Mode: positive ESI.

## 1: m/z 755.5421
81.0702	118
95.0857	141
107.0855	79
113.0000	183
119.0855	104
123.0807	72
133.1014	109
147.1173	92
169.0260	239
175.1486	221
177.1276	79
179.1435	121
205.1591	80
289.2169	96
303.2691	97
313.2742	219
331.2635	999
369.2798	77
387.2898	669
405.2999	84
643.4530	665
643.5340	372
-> Tentatively the lipid PA 39:5 (C42H73O8P, [M+NH4]+). The selected precursor is its M+1 isotope peak. Confidence 0.57. tR 5.8 min.

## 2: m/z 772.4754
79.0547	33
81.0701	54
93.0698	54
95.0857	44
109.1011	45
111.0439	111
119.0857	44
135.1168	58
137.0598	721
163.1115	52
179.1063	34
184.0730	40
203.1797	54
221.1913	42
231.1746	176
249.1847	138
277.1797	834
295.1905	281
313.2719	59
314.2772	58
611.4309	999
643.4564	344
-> Small ions: 135.1168 C10H15+, 111.0439 C6H7O2+, 93.0698 C7H9+, 81.0701 C6H9+. Formula: undetermined. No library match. tR 6.7 min.

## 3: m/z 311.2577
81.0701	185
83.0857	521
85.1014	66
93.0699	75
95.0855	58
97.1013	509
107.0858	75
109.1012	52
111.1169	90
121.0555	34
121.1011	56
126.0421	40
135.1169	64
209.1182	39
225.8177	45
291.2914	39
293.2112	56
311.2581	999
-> Tentatively the lipid MG 16:1 (C19H36O4, [M+H-H2O]+). Confidence 0.76. tR 5.0 min.
Fragment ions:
  81.0701 C6H9+
  83.0857 C6H11+
  85.1014 C6H13+
  93.0699 C7H9+
  95.0855 C7H11+
  97.1013 C7H13+
  107.0858 C8H11+
  109.1012 C8H13+
  111.1169 C8H15+
  121.1011 C9H13+ (loss of C10H22O3)
  135.1169 C10H15+ (loss of C9H20O3)
  311.2581 C19H35O3+ precursor

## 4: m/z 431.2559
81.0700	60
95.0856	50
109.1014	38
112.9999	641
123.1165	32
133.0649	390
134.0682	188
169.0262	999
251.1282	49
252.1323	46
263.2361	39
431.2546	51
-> Tentative formulas, best first: C22H40O6P+ (score 0.70, explains 84%). The first would be C22H39O6P as [M+H]+. If C22H40O6P+: main product ions: 169.0262 C4H10O5P+, 133.0649 C9H9O+, 112.9999 CH6O4P+, 95.0856 C7H11+, 81.0700 C6H9+. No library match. tR 5.2 min.

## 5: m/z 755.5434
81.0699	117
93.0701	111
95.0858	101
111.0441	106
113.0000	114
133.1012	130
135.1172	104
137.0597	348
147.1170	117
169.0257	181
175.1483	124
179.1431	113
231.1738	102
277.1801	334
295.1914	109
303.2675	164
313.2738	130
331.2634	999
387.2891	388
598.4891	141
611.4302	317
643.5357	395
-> Ion formula probably C42H77NO8P+. The selected precursor is its M+1 isotope peak. Confidence 0.55. tR 6.6 min.

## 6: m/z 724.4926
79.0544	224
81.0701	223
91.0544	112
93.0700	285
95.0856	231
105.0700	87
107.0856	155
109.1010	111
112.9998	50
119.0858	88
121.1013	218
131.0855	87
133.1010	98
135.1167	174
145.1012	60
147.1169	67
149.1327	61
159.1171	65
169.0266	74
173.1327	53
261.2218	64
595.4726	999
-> Ion formula probably C40H71NO8P+. Confidence 0.86. tR 6.9 min.
Fragment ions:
  79.0544 C6H7+
  81.0701 C6H9+
  91.0544 C7H7+
  93.0700 C7H9+
  95.0856 C7H11+
  105.0700 C8H9+
  107.0856 C8H11+
  109.1010 C8H13+
  112.9998 CH6O4P+
  119.0858 C9H11+
  121.1013 C9H13+
  131.0855 C10H11+
  133.1010 C10H13+
  135.1167 C10H15+
  145.1012 C11H13+
  147.1169 C11H15+
  149.1327 C11H17+
  159.1171 C12H15+
  169.0266 C4H10O5P+
  173.1327 C13H17+
  261.2218 C18H29O+

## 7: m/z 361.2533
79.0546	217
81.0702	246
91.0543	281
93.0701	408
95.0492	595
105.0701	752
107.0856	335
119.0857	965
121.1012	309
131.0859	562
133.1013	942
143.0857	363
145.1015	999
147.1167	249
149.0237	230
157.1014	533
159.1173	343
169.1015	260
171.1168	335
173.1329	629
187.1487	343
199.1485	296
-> Tentative formulas, best first: C26H33O+ (score 0.90, explains 100%); C18H37N2O3S+ (score 0.08, explains 100%). If C26H33O+: fragments: 199.1485 C15H19+, 187.1487 C14H19+, 173.1329 C13H17+, 171.1168 C13H15+, 169.1015 C13H13+, 159.1173 C12H15+, 157.1014 C12H13+, 147.1167 C11H15+, 145.1015 C11H13+, 143.0857 C11H11+, 133.1013 C10H13+, 131.0859 C10H11+, 121.1012 C9H13+, 119.0857 C9H11+, 107.0856 C8H11+, 105.0701 C8H9+, 95.0492 C6H7O+, 93.0701 C7H9+, 91.0543 C7H7+, 81.0702 C6H9+, 79.0546 C6H7+. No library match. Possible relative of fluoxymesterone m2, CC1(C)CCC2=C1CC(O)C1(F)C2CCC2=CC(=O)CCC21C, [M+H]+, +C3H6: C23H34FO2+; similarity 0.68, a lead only. tR 5.4 min.

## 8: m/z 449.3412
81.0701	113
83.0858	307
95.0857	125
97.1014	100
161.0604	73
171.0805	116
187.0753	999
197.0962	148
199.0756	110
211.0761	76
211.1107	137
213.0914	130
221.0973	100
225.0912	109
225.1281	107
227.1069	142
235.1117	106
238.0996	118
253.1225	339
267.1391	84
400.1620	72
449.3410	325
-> Ion formula probably C31H45O2+. Likely class: Prenol lipids. Confidence 0.88. tR 6.3 min.
Fragment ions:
  81.0701 C6H9+
  83.0858 C6H11+
  95.0857 C7H11+
  97.1014 C7H13+
  161.0604 C10H9O2+
  171.0805 C12H11O+
  187.0753 C12H11O2+
  197.0962 C14H13O+
  199.0756 C13H11O2+
  211.0761 C14H11O2+
  213.0914 C14H13O2+
  225.0912 C15H13O2+
  225.1281 C16H17O+
  227.1069 C15H15O2+
  235.1117 C17H15O+
  238.0996 C16H14O2+•
  253.1225 C17H17O2+ (loss of C14H28)
  267.1391 C18H19O2+ (loss of C13H26)
  449.3410 C31H45O2+ precursor
Chance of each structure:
  CC(=CCC1=C(C)C(=O)c2ccccc2C1=O)CCC=C(C)CCCC(C)CCCC(C)C as [M+H]+ 0.30
  CC1=C(C=CC(C)(O)CCCC(C)CCCC(C)CCCC(C)C)C(=O)c2ccccc2C1=O as [M+H-H2O]+ 0.04
  something else 0.66

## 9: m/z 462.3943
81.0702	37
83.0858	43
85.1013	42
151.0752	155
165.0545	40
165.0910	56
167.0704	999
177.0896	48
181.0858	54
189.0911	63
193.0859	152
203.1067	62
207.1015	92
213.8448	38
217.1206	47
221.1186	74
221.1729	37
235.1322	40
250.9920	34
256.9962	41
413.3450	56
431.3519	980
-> Mass differences fit CH5N to 431.3519. Tentative formulas, best first: C29H52NO3+ (score 0.80, explains 76%). The first would be C29H51NO3 as [M+H]+. If C29H52NO3+: assigned ions: 431.3519 C28H47O3+, 235.1322 C14H19O3+, 207.1015 C12H15O3+, 203.1067 C13H15O2+, 193.0859 C11H13O3+, 189.0911 C12H13O2+, 181.0858 C10H13O3+, 167.0704 C9H11O3+, 165.0910 C10H13O2+, 151.0752 C9H11O2+, 85.1013 C6H13+, 83.0858 C6H11+. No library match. tR 6.6 min.

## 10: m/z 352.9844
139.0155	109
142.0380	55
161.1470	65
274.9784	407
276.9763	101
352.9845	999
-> Reads as inorganic or metal-containing ion. This scan alone may not settle the call. Confidence 0.78. tR 4.6 min.

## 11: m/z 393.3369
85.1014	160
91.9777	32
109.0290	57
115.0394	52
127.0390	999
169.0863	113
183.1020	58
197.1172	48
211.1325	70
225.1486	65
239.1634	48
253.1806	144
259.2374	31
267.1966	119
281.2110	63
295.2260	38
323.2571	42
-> Small ions: 127.0390 C6H7O3+, 115.0394 C5H7O3+, 109.0290 C6H5O2+, 85.1014 C6H13+. Formula: undetermined. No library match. tR 6.2 min.

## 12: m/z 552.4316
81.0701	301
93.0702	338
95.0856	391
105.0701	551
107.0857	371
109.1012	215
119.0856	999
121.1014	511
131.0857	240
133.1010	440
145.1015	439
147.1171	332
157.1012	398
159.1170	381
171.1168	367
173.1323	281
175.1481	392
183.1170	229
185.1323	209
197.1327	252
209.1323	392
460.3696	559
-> Small ions: 173.1323 C13H17+, 171.1168 C13H15+, 159.1170 C12H15+, 157.1012 C12H13+, 147.1171 C11H15+, 145.1015 C11H13+, 133.1010 C10H13+, 131.0857 C10H11+, 121.1014 C9H13+, 119.0856 C9H11+, 109.1012 C8H13+, 107.0857 C8H11+, 105.0701 C8H9+, 95.0856 C7H11+, 93.0702 C7H9+, 81.0701 C6H9+. Tentative formulas, best first: C38H54N3+ (score 0.15, explains 100%). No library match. tR 7.1 min.

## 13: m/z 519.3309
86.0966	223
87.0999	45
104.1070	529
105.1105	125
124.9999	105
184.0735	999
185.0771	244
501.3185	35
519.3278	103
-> Small ions: 104.1070 C5H14NO+, 86.0966 C5H12N+. Commonly read as 104.1070 (choline), though other structures fit. Tentative formulas, best first: C24H48N4O6P+ (score 0.08, explains 82%). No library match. tR 4.9 min.

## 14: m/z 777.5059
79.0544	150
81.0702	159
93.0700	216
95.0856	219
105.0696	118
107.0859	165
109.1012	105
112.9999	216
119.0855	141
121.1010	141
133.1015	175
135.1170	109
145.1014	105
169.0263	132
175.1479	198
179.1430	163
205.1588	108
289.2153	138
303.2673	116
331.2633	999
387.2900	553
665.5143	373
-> Small ions: 145.1014 C11H13+, 135.1170 C10H15+, 133.1015 C10H13+, 121.1010 C9H13+, 119.0855 C9H11+, 109.1012 C8H13+, 107.0859 C8H11+, 105.0696 C8H9+, 95.0856 C7H11+, 93.0700 C7H9+, 81.0702 C6H9+, 79.0544 C6H7+. Formula: undetermined. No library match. tR 6.2 min.

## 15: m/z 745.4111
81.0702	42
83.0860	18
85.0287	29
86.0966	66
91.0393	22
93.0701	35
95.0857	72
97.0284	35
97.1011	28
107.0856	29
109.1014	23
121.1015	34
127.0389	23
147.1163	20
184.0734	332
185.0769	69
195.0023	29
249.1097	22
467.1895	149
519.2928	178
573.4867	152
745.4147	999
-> Small ions: 147.1163 C11H15+, 127.0389 C6H7O3+, 121.1015 C9H13+, 109.1014 C8H13+, 107.0856 C8H11+, 97.1011 C7H13+, 97.0284 C5H5O2+, 95.0857 C7H11+, 93.0701 C7H9+, 91.0393 C3H7O3+, 86.0966 C5H12N+, 85.0287 C4H5O2+, 83.0860 C6H11+, 81.0702 C6H9+. Formula: undetermined. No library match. tR 5.4 min.

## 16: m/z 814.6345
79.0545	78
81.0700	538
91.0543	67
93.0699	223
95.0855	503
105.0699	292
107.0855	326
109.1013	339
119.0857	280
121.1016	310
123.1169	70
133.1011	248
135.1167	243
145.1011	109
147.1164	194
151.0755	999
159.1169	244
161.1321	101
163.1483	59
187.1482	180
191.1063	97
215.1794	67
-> Small ions: 163.1483 C12H19+, 161.1321 C12H17+, 159.1169 C12H15+, 147.1164 C11H15+, 145.1011 C11H13+, 135.1167 C10H15+, 133.1011 C10H13+, 123.1169 C9H15+, 121.1016 C9H13+, 119.0857 C9H11+, 109.1013 C8H13+, 107.0855 C8H11+, 105.0699 C8H9+, 95.0855 C7H11+, 93.0699 C7H9+, 91.0543 C7H7+, 81.0700 C6H9+, 79.0545 C6H7+. Formula: undetermined. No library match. tR 7.3 min.

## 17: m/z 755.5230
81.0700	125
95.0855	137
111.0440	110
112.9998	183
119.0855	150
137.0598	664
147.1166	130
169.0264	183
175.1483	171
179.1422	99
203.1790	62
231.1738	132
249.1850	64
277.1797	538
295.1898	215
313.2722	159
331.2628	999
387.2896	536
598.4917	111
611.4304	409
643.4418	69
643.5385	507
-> Small ions: 147.1166 C11H15+, 119.0855 C9H11+, 111.0440 C6H7O2+, 95.0855 C7H11+, 81.0700 C6H9+. Formula: undetermined. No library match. tR 6.7 min.

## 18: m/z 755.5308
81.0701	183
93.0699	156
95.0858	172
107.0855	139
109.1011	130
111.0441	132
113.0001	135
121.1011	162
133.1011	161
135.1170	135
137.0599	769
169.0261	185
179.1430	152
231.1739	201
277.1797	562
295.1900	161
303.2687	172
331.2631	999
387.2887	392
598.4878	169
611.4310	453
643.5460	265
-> Small ions: 135.1170 C10H15+, 133.1011 C10H13+, 121.1011 C9H13+, 111.0441 C6H7O2+, 109.1011 C8H13+, 107.0855 C8H11+, 95.0858 C7H11+, 93.0699 C7H9+, 81.0701 C6H9+. Formula: undetermined. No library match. tR 6.8 min.

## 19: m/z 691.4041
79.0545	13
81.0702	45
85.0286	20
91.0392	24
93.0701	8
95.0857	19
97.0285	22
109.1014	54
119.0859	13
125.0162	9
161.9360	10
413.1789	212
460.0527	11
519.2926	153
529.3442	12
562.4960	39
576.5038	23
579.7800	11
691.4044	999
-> Ion formula probably C36H60NaO11+. Confidence 0.60. tR 5.5 min.
Fragment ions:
  79.0545 C6H7+
  81.0702 C6H9+
  85.0286 C4H5O2+
  91.0392 C3H7O3+
  95.0857 C7H11+
  97.0285 C5H5O2+
  109.1014 C8H13+
  119.0859 C9H11+
  413.1789 C18H30NaO9+
  519.2926 C27H44NaO8+ (loss of C9H16O3)
  691.4044 C36H60NaO11+ precursor

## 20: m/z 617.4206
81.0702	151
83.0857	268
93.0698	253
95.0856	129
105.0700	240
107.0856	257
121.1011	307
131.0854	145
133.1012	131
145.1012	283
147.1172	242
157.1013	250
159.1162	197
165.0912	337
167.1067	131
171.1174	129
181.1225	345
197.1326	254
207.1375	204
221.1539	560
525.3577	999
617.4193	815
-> C40H57O5+; most likely C40H56O5 as [M+H]+. No structure assigned. Confidence 0.82. tR 4.9 min.
Fragment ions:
  81.0702 C6H9+
  83.0857 C6H11+
  93.0698 C7H9+
  95.0856 C7H11+
  105.0700 C8H9+
  107.0856 C8H11+
  121.1011 C9H13+
  131.0854 C10H11+
  133.1012 C10H13+
  145.1012 C11H13+
  147.1172 C11H15+
  157.1013 C12H13+
  159.1162 C12H15+
  165.0912 C10H13O2+
  167.1067 C10H15O2+
  171.1174 C13H15+
  181.1225 C11H17O2+
  197.1326 C15H17+
  207.1375 C13H19O2+
  221.1539 C14H21O2+
  525.3577 C33H49O5+ (loss of C7H8)
  617.4193 C40H57O5+ precursor

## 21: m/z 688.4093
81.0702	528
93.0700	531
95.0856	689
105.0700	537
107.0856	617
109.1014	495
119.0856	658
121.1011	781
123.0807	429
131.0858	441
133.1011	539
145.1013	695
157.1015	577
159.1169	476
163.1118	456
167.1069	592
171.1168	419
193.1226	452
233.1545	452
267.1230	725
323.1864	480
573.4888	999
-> Small ions: 171.1168 C13H15+, 163.1118 C11H15O+, 159.1169 C12H15+, 157.1015 C12H13+, 145.1013 C11H13+, 133.1011 C10H13+, 131.0858 C10H11+, 123.0807 C8H11O+, 121.1011 C9H13+, 119.0856 C9H11+, 109.1014 C8H13+, 107.0856 C8H11+, 105.0700 C8H9+, 95.0856 C7H11+, 93.0700 C7H9+, 81.0702 C6H9+. Formula: undetermined. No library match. tR 5.6 min.

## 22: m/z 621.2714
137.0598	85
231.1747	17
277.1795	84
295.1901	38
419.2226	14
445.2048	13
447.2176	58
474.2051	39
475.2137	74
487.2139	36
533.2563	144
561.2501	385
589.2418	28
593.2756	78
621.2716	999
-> Ion formula probably C36H37N4O6+. Confidence 0.64. tR 5.7 min.
Fragment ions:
  137.0598 C8H9O2+
  231.1747 C16H23O+
  277.1795 C17H25O3+
  295.1901 C17H27O4+
  475.2137 C30H27N4O2+ (loss of C6H10O4)
  533.2563 C33H33N4O3+ (loss of C3H4O3)
  561.2501 C34H33N4O4+ (loss of C2H4O2)
  593.2756 C35H37N4O5+ (loss of CO)
  621.2716 C36H37N4O6+ precursor

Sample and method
Organism or sample type: Cucumis melo
Mass spectrometer: Q Exactive
Treatment: Pseudomonas 3610
Material: leaf 4
Dataset: bacterized plants
